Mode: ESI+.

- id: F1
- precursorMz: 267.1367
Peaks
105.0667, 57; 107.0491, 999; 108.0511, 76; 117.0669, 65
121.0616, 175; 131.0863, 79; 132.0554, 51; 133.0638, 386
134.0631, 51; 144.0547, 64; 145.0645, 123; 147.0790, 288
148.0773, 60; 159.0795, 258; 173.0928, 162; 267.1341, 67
Ion C18H19O2+, likely [M+H]+ of C18H18O2; structure open. Estimated probability 0.78. RT 237 s.
Candidates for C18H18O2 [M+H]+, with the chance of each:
4b,5,6,10b,11,12-hexahydrochrysene-2,8-diol, Oc1ccc2c(c1)CCC1c3ccc(O)cc3CCC21 8%
Oc1ccc2c(c1)CCC1(C2)Cc2ccc(O)cc2C1 5%
Oc1ccc2c(c1)CC1(CC2)Cc2ccc(O)cc2C1 4%
none of these 83%
Peak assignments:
107.0491: C7H7O+
133.0638: C9H9O+
145.0645: C10H9O+
147.0790: C10H11O+
159.0795: C11H11O+
267.1341: C18H19O2+ precursor

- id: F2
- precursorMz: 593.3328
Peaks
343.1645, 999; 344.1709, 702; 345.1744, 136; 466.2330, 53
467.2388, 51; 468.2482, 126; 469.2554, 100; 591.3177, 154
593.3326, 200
Ion C33H45N4O6+, likely [M+H]+ of C33H44N4O6; structure open. Estimated probability 0.88. RT 248 s.
Candidates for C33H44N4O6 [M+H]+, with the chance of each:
CCC1=C(C)C(=O)NC1CC1=NC(=Cc2[nH]c(CC3NC(=O)C(CC)C3C)c(C)c2CCC(=O)O)C(CCC(=O)O)=C1C (in silico) 12%
CCC=C(C)C(Cc1[nH]c(C=C2N=C(CC3NC(=O)C(C)=C3CC)C(C)=C2CCC(=O)O)c(CCC(=O)O)c1C)NC=O 4%
none of these 84%
Peak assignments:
344.1709: C22H22N3O+
467.2388: C28H35O6+
469.2554: C28H37O6+
593.3326: C33H45N4O6+ precursor

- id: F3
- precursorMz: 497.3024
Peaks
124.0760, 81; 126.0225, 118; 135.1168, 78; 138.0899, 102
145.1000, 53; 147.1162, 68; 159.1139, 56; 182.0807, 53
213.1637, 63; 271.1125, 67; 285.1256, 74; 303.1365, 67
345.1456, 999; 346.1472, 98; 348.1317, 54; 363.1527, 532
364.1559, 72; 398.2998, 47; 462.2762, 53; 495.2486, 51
Small ions: 147.1162 C11H15+, 145.1000 C11H13+, 135.1168 C10H15+, 124.0760 C7H10NO+. RT 258 s.

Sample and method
Species: Mus musculus
Acquired on: impact
Study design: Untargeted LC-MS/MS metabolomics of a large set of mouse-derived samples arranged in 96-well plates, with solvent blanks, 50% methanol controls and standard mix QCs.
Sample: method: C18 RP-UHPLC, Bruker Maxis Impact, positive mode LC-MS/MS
